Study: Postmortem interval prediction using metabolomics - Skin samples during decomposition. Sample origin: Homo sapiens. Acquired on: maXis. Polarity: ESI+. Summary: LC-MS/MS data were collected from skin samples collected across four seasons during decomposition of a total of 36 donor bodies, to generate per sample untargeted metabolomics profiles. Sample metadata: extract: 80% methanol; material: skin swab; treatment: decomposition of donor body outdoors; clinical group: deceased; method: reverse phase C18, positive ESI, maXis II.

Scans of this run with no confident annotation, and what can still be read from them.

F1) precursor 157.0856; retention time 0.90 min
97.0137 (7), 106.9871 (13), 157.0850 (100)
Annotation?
Ion formula C8H13O3+; adduct and structure open. A better scan would help confirm this.

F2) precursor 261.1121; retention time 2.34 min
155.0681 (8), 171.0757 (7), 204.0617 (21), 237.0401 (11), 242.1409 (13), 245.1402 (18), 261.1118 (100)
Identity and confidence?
Ion formula probably C13H18NaO4+. This ion alone may not settle the call.

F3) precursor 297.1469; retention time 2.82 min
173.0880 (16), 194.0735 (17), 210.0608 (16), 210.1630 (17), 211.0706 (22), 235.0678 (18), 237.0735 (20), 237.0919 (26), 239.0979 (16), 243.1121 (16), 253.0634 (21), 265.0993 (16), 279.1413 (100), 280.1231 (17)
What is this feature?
Ion formula C19H21O3+; adduct and structure open. A better scan would help confirm this. Much of the strong signal is not assigned to this ion.

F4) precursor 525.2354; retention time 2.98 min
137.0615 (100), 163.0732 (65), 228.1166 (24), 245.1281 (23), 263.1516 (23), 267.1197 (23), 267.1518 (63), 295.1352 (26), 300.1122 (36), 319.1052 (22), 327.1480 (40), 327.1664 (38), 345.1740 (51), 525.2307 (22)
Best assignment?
Ion formula probably C26H37O11+. A better scan would help confirm this.

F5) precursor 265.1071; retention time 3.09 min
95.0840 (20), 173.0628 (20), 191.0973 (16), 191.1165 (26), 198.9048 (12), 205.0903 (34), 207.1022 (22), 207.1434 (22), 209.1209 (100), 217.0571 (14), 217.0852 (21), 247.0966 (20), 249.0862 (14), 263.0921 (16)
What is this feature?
Ion formula C14H17O5+; adduct and structure open. A better scan would help confirm this.

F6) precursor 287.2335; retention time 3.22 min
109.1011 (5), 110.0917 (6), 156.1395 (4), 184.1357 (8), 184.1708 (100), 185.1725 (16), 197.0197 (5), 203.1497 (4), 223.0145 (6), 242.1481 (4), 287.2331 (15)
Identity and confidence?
Likely carboxymethyl-dimethyl-[3-(octanoylamino)propyl]azanium, CCCCCCCC(=O)NCCC[N+](C)(C)CC(=O)[O-] (C15H30N2O3, [M+H]+). A better scan would help confirm this. Estimated probability 0.74.
Ranked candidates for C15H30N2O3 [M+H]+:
  carboxymethyl-dimethyl-[3-(octanoylamino)propyl]azanium, CCCCCCCC(=O)NCCC[N+](C)(C)CC(=O)[O-]: 0.74
  none of these: 0.26
Peaks:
  109.1011 = C8H13+ loss of C7H18N2O3
  156.1395 = C9H18NO+ from *CNC(=O)CCCCCCC
  184.1708 = C11H22NO+ from *CCCNC(=O)CCCCCCC
  287.2331 = C15H31N2O3+ (precursor)

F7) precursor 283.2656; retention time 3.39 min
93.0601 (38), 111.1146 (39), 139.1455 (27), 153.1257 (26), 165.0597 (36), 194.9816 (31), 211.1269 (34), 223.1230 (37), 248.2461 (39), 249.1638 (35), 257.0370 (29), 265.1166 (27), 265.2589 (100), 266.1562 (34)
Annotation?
Ion formula probably C18H35O2+. A better scan would help confirm this. Much of the strong signal is not assigned to this ion.

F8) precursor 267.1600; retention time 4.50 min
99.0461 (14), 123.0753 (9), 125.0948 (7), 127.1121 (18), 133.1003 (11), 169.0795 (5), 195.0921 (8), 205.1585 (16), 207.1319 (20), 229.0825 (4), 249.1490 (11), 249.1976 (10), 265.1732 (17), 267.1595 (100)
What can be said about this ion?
Ion formula probably C15H23O4+. A better scan would help confirm this.

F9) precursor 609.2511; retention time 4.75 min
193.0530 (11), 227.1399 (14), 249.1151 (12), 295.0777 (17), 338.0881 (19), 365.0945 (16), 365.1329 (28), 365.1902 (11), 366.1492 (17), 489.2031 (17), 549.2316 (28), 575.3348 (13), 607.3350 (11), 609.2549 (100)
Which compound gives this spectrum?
Precursor loses C2H4O2 to 549.2316.

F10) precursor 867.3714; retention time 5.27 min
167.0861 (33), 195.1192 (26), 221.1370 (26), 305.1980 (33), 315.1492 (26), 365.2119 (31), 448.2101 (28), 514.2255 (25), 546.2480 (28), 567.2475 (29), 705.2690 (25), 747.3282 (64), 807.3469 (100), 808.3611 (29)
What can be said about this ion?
Precursor loses C2H4O2 to 807.3469.

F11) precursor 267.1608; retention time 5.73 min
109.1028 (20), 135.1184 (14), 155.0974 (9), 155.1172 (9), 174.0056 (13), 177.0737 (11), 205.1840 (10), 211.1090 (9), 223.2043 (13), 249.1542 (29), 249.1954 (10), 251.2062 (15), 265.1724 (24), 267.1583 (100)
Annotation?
Ion formula probably C15H23O4+. A better scan would help confirm this.

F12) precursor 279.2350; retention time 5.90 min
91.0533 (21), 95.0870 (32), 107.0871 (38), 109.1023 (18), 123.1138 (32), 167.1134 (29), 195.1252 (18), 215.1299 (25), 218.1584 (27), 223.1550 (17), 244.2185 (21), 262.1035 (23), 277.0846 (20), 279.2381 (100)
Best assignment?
Fragments with one fitting formula: 109.1023 C8H13+, 107.0871 C8H11+, 95.0870 C7H11+.

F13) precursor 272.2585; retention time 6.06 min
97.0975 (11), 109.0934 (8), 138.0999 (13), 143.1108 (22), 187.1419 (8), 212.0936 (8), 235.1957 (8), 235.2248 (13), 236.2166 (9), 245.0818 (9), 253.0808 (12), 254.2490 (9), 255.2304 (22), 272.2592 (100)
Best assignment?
Ion formula probably C16H34NO2+.

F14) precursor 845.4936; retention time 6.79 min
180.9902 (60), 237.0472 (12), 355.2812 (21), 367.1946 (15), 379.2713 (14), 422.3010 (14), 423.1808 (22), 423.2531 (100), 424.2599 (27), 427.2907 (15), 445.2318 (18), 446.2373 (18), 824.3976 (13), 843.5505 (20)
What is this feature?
Ion formula probably C40H79O14P2+. This ion alone may not settle the call. Estimated probability 0.56.
Peaks:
  180.9902 = C4H6O6P+
  355.2812 = C21H39O4+

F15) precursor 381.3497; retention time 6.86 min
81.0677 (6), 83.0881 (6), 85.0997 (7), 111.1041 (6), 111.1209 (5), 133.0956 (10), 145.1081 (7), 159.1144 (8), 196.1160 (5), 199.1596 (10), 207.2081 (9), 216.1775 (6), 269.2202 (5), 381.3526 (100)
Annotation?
Ion formula probably C28H45+. A better scan would help confirm this.
